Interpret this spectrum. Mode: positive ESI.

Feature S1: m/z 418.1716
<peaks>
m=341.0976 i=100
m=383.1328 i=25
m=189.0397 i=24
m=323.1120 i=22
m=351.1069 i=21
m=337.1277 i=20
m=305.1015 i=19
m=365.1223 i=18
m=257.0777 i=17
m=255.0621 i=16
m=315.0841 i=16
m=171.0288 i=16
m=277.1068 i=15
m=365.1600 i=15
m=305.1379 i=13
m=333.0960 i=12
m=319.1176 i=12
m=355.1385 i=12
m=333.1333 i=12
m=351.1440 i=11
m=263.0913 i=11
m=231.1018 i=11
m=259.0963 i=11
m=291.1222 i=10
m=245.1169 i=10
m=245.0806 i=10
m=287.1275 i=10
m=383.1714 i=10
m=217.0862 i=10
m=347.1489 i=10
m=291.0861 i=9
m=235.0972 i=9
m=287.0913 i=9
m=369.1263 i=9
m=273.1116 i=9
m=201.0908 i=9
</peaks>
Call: The ion is C18H28NO10+. A better scan would help confirm this. RT = 306 s

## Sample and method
Acquired on: Q Exactive
Study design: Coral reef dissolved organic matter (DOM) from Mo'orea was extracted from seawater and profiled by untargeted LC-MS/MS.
Method: Q Exactive LC-MS/MS, PPL extract
Run type: standard
Data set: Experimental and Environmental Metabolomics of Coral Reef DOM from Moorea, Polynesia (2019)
